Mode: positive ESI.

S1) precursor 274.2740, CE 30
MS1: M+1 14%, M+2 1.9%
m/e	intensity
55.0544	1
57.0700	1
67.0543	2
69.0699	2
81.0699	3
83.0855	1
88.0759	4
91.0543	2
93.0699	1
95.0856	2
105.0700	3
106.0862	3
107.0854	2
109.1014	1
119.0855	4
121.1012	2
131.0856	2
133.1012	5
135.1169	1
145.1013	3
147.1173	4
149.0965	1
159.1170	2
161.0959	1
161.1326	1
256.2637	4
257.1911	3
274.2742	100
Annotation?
Ion formula C16H36NO2+; adduct and structure open. Retention 258 s.

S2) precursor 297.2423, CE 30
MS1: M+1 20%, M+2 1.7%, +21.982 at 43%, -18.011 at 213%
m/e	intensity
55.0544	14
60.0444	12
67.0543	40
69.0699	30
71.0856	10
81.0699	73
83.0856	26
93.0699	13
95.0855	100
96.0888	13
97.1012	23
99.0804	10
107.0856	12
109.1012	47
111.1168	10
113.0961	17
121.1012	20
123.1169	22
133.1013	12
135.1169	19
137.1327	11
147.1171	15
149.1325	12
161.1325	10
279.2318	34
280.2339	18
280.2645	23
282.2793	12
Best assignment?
A weak lead: FA 18:1;O2, C18H34O4, [M+H-H2O]+. Retention 256 s.
Annotated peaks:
  55.0544 C4H7+
  67.0543 C5H7+
  69.0699 C5H9+
  71.0856 C5H11+
  81.0699 C6H9+
  83.0856 C6H11+
  93.0699 C7H9+
  95.0855 C7H11+
  97.1012 C7H13+
  99.0804 C6H11O+
  107.0856 C8H11+
  109.1012 C8H13+
  111.1168 C8H15+
  113.0961 C7H13O+
  121.1012 C9H13+
  123.1169 C9H15+
  133.1013 C10H13+
  135.1169 C10H15+
  137.1327 C10H17+
  147.1171 C11H15+
  149.1325 C11H17+
  161.1325 C12H17+
  279.2318 C18H31O2+ (loss of H2O)

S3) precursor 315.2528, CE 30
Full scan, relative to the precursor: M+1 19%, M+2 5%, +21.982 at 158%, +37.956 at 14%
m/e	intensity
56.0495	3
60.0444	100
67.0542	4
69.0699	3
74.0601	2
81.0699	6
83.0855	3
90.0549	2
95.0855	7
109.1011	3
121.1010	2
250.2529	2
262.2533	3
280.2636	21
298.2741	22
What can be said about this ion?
Ion formula C18H35O4+; adduct and structure open. Another ion of the same compound would help confirm this. Much of the strong signal is not assigned to this ion. Retention 250 s.

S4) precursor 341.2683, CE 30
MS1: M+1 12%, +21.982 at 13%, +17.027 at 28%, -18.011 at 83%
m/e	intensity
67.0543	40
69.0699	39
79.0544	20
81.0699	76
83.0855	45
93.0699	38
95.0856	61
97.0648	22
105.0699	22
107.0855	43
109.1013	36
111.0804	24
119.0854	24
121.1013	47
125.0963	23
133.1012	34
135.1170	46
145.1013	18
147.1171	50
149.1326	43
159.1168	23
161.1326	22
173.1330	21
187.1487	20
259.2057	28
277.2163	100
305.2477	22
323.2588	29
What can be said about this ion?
C20H37O4+; most likely C20H36O4 as [M+H]+. No structure assigned. Retention 253 s.
Ranked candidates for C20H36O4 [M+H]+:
  dimethyl (E)-octadec-9-enedioate, COC(=O)CCCCCCCC=CCCCCCCCC(=O)OC: 43%
  something else: 57%
Annotated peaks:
  67.0543 C5H7+
  69.0699 C5H9+
  79.0544 C6H7+
  81.0699 C6H9+
  83.0855 C6H11+
  93.0699 C7H9+
  95.0856 C7H11+
  97.0648 C6H9O+
  105.0699 C8H9+
  107.0855 C8H11+
  109.1013 C8H13+
  111.0804 C7H11O+
  119.0854 C9H11+
  121.1013 C9H13+
  125.0963 C8H13O+
  133.1012 C10H13+
  135.1170 C10H15+
  145.1013 C11H13+
  147.1171 C11H15+
  149.1326 C11H17+
  159.1168 C12H15+
  161.1326 C12H17+
  173.1330 C13H17+
  187.1487 C14H19+
  259.2057 C18H27O+ (loss of C2H10O3)
  277.2163 C18H29O2+ (loss of C2H8O2)
  305.2477 C20H33O2+ (loss of 2 H2O)
  323.2588 C20H35O3+ (loss of H2O)

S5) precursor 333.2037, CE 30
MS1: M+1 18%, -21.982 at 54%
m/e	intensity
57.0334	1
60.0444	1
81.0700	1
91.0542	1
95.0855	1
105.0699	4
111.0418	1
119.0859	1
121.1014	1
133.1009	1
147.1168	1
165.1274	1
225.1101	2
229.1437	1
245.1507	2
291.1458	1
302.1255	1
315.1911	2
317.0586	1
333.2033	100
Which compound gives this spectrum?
Ion formula probably C18H30NaO4+. A better scan would help confirm this. Retention 258 s.
Annotated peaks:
  57.0334 C3H5O+
  81.0700 C6H9+
  91.0542 C7H7+
  95.0855 C7H11+
  105.0699 C8H9+
  111.0418 C4H8NaO2+
  119.0859 C9H11+
  121.1014 C9H13+
  133.1009 C10H13+
  147.1168 C11H15+
  165.1274 C11H17O+
  225.1101 C10H18NaO4+
  229.1437 C12H21O4+
  245.1507 C14H22NaO2+ (loss of C4H8O2)
  333.2033 precursor

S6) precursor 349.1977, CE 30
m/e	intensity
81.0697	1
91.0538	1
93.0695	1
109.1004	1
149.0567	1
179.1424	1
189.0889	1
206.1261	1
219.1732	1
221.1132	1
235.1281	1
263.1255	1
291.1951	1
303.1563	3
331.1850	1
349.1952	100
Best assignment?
Losses from the precursor: C2H6O to 303.1563. By mass alone: 93.0695 C7H9+, 91.0538 C7H7+, 81.0697 C6H9+. No confident formula. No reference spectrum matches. The spectrum may be mixed. Retention 253 s.

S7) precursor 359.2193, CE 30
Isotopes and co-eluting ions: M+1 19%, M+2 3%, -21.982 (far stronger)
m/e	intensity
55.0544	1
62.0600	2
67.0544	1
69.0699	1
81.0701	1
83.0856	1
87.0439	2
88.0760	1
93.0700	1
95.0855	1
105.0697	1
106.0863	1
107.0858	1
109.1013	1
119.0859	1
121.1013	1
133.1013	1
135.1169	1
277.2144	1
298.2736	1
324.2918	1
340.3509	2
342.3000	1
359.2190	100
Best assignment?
Ion formula probably C20H32NaO4+. A better scan would help confirm this. Retention 257 s.
Annotated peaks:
  55.0544 C4H7+
  67.0544 C5H7+
  69.0699 C5H9+
  81.0701 C6H9+
  83.0856 C6H11+
  87.0439 C4H7O2+
  93.0700 C7H9+
  95.0855 C7H11+
  105.0697 C8H9+
  107.0858 C8H11+
  109.1013 C8H13+
  119.0859 C9H11+
  121.1013 C9H13+
  133.1013 C10H13+
  135.1169 C10H15+
  277.2144 C16H30NaO2+ (loss of C4H2O2)
  359.2190 precursor

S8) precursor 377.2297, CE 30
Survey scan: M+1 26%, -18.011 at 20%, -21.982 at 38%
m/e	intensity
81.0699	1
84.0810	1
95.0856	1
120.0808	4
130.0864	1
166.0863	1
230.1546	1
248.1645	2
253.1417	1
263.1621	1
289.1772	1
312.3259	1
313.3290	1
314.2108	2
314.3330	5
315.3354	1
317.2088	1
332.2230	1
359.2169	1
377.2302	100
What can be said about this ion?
Losses from the precursor: C2H4O2 to 317.2088. By mass alone: 130.0864 C6H12NO2+, 120.0808 C8H10N+, 95.0856 C7H11+, 84.0810 C5H10N+, 81.0699 C6H9+. No confident formula. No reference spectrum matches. Retention 250 s.

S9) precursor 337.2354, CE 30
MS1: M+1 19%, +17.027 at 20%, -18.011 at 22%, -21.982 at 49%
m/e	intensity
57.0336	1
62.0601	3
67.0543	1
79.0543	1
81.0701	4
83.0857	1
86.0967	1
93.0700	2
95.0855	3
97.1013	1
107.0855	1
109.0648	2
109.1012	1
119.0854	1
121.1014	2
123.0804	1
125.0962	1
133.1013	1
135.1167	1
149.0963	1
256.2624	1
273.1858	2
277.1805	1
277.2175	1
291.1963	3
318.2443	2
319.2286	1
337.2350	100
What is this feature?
By mass alone: 135.1167 C10H15+, 133.1013 C10H13+, 125.0962 C8H13O+, 123.0804 C8H11O+, 121.1014 C9H13+, 119.0854 C9H11+, 109.1012 C8H13+, 109.0648 C7H9O+, 107.0855 C8H11+, 97.1013 C7H13+, 95.0855 C7H11+, 93.0700 C7H9+, 86.0967 C5H12N+, 83.0857 C6H11+, 81.0701 C6H9+, 79.0543 C6H7+, 67.0543 C5H7+, 62.0601 C2H8NO+, 57.0336 C3H5O+. No confident formula. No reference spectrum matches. Retention 249 s.

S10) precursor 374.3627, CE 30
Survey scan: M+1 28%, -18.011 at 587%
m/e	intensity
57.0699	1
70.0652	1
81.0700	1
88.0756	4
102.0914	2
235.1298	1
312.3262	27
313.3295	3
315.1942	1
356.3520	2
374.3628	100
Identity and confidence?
Tentatively 2-[hexadecyl-[2-(2-hydroxyethoxy)ethyl]amino]ethanol, CCCCCCCCCCCCCCCCN(CCO)CCOCCO or a related isomer (C22H47NO3, [M+H]+). Retention 259 s.
Ranked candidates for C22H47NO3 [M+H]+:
  2-[hexadecyl-[2-(2-hydroxyethoxy)ethyl]amino]ethanol, CCCCCCCCCCCCCCCCN(CCO)CCOCCO: 60%
  something else: 40%
Annotated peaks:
  70.0652 C4H8N+
  88.0756 C4H10NO+
  102.0914 C5H12NO+
  312.3262 C20H42NO+ (loss of C2H6O2)
  356.3520 C22H46NO2+ (loss of H2O)
  374.3628 precursor

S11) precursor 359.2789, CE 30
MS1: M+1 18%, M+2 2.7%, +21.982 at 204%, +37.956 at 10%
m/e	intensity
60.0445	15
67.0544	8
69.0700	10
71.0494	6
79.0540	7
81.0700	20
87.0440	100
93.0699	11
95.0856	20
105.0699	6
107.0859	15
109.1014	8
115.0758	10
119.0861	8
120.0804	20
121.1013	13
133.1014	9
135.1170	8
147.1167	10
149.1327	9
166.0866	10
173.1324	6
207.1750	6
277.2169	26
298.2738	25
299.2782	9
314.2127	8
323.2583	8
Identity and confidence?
By mass alone: 149.1327 C11H17+, 147.1167 C11H15+, 135.1170 C10H15+, 133.1014 C10H13+, 121.1013 C9H13+, 120.0804 C8H10N+, 119.0861 C9H11+, 115.0758 C6H11O2+, 109.1014 C8H13+, 107.0859 C8H11+, 105.0699 C8H9+, 95.0856 C7H11+, 93.0699 C7H9+, 87.0440 C4H7O2+, 81.0700 C6H9+, 79.0540 C6H7+, 71.0494 C4H7O+, 69.0700 C5H9+, 67.0544 C5H7+, 60.0445 C2H6NO+. No confident formula. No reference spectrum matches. Retention 251 s.

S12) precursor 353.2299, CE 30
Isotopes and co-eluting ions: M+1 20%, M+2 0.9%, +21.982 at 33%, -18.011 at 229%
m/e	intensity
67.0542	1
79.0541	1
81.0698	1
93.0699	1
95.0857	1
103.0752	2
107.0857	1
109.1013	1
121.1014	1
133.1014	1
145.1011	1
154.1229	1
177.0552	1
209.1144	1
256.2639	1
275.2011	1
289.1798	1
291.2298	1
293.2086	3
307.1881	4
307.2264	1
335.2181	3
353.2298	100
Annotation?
Ion formula probably C18H34NaO5+. Another ion of the same compound would help confirm this. Retention 250 s.
Annotated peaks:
  67.0542 C5H7+
  79.0541 C6H7+
  81.0698 C6H9+
  93.0699 C7H9+
  95.0857 C7H11+
  103.0752 C5H11O2+
  107.0857 C8H11+
  109.1013 C8H13+
  121.1014 C9H13+
  133.1014 C10H13+
  145.1011 C11H13+
  209.1144 C10H18NaO3+
  275.2011 C18H27O2+ (loss of H7NaO3)
  291.2298 C17H32NaO2+ (loss of CH2O3)
  293.2086 C16H30NaO3+ (loss of C2H4O2)
  307.1881 C16H28NaO4+ (loss of C2H6O)
  353.2298 precursor

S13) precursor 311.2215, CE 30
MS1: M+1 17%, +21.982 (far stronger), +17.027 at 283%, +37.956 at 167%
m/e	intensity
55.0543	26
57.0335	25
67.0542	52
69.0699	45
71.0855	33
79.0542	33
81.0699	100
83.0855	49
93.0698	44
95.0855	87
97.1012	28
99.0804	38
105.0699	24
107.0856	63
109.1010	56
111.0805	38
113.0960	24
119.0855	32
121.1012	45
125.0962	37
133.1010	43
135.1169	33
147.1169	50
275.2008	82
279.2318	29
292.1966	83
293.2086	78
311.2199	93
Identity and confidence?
Losses from the precursor: 2 H2O to 275.2008. By mass alone: 147.1169 C11H15+, 135.1169 C10H15+, 133.1010 C10H13+, 125.0962 C8H13O+, 121.1012 C9H13+, 119.0855 C9H11+, 113.0960 C7H13O+, 111.0805 C7H11O+, 109.1010 C8H13+, 107.0856 C8H11+, 105.0699 C8H9+, 99.0804 C6H11O+, 97.1012 C7H13+, 95.0855 C7H11+, 93.0698 C7H9+, 83.0855 C6H11+, 81.0699 C6H9+, 79.0542 C6H7+, 71.0855 C5H11+, 69.0699 C5H9+, 67.0542 C5H7+, 57.0335 C3H5O+, 55.0543 C4H7+. No confident formula. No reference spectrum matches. Retention 254 s.

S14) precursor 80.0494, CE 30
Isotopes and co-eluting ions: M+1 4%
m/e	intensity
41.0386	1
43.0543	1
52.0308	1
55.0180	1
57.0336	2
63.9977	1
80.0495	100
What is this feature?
Ion formula probably C5H6N+. Retention 256 s.

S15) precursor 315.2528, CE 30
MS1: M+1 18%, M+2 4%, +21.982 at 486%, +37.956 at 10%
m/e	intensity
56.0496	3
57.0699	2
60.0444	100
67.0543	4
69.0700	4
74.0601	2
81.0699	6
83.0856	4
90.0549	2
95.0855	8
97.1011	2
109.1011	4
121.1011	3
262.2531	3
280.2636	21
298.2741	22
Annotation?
Ion formula probably C18H35O4+. Another ion of the same compound would help confirm this. Much of the strong signal is not assigned to this ion. Retention 259 s.

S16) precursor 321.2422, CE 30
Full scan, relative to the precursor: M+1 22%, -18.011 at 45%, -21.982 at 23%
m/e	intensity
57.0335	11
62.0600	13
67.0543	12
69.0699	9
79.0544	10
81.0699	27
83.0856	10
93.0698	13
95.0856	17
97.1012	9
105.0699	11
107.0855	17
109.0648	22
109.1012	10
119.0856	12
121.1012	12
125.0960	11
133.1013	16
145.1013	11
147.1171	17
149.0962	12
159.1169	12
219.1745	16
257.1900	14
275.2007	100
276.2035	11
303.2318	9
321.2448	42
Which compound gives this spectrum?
A weak lead: FA 18:4;O ethyl ester, C20H32O3, [M+H]+. Retention 256 s.
Annotated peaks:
  57.0335 C3H5O+
  67.0543 C5H7+
  69.0699 C5H9+
  79.0544 C6H7+
  81.0699 C6H9+
  83.0856 C6H11+
  93.0698 C7H9+
  95.0856 C7H11+
  97.1012 C7H13+
  105.0699 C8H9+
  107.0855 C8H11+
  109.0648 C7H9O+
  109.1012 C8H13+
  119.0856 C9H11+
  121.1012 C9H13+
  125.0960 C8H13O+
  133.1013 C10H13+
  145.1013 C11H13+
  147.1171 C11H15+
  149.0962 C10H13O+
  159.1169 C12H15+
  219.1745 C15H23O+
  257.1900 C18H25O+ (loss of C2H8O2)
  275.2007 C18H27O2+ (loss of C2H6O)
  303.2318 C20H31O2+ (loss of H2O)
  321.2448 precursor

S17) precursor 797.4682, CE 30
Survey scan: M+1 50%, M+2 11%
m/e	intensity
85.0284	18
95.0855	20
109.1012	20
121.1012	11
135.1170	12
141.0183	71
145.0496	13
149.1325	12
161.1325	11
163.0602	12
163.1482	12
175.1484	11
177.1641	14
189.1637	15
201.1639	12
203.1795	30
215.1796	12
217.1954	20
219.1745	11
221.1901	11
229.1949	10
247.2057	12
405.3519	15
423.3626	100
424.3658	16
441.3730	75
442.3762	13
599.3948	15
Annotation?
Tentatively Soyasaponin III, CC1(C)CC(O)C2(C)CCC3(C)C(=CCC4C5(C)CCC(OC6OC(C(=O)O)C(O)C(O)C6OC6OC(CO)C(O)C(O)C6O)C(C)(CO)C5CCC43C)C2C1 or a related isomer (C42H68O14, [M+H]+). Retention 259 s.
Ranked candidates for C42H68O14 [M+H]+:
  Soyasaponin III, CC1(C)CC(O)C2(C)CCC3(C)C(=CCC4C5(C)CCC(OC6OC(C(=O)O)C(O)C(O)C6OC6OC(CO)C(O)C(O)C6O)C(C)(CO)C5CCC43C)C2C1: 29%
  something else: 71%
Annotated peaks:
  85.0284 C4H5O2+
  95.0855 C7H11+
  109.1012 C8H13+
  121.1012 C9H13+
  135.1170 C10H15+
  141.0183 C6H5O4+
  145.0496 C6H9O4+
  149.1325 C11H17+
  161.1325 C12H17+
  163.0602 C6H11O5+
  163.1482 C12H19+
  175.1484 C13H19+
  177.1641 C13H21+
  189.1637 C14H21+
  201.1639 C15H21+
  203.1795 C15H23+
  215.1796 C16H23+
  217.1954 C16H25+
  219.1745 C15H23O+
  221.1901 C15H25O+
  229.1949 C17H25+
  247.2057 C17H27O+
  405.3519 C30H45+
  423.3626 C30H47O+
  441.3730 C30H49O2+
  599.3948 C36H55O7+

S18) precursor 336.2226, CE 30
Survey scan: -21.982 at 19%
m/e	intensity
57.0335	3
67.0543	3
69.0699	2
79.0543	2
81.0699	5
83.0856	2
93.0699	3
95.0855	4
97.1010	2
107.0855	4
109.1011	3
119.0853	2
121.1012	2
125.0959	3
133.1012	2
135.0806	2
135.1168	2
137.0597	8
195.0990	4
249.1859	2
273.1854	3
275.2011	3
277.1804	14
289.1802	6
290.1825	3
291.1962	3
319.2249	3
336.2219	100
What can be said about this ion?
By mass alone: 135.1168 C10H15+, 135.0806 C9H11O+, 133.1012 C10H13+, 125.0959 C8H13O+, 121.1012 C9H13+, 119.0853 C9H11+, 109.1011 C8H13+, 107.0855 C8H11+, 97.1010 C7H13+, 95.0855 C7H11+, 93.0699 C7H9+, 83.0856 C6H11+, 81.0699 C6H9+, 79.0543 C6H7+, 69.0699 C5H9+, 67.0543 C5H7+, 57.0335 C3H5O+. No confident formula. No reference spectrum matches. Retention 257 s.

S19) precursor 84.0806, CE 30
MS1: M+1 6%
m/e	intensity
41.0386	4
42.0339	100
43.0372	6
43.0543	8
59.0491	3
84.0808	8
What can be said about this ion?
C5H10N+; most likely C5H9N as [M+H]+. No structure assigned. Likely class: Organonitrogen compounds. Retention 258 s.
Ranked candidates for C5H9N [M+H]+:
  Isovaleronitrile, CC(C)CC#N: 32%
  something else: 68%
Annotated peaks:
  41.0386 C3H5+ (loss of C2H5N)
  42.0339 C2H4N+ (loss of C3H6)
  43.0543 C3H7+ (loss of C2H3N)
  84.0808 precursor

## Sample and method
Organism or sample type: Medicago sativa (alfalfa silage)
Mass spectrometer: Thermo Orbitrap Exploris 120
Sample: material: alfalfa silage; treatment: Lactiplantibacillus plantarum BX62 inoculation; method: positive mode; factor: BX62 inoculation; chromatography: Reversed phase; Phenomenex Kinetex HILIC (50 x 2.1 mm, 2.6 μm); sample source: BX62 Silage
Project: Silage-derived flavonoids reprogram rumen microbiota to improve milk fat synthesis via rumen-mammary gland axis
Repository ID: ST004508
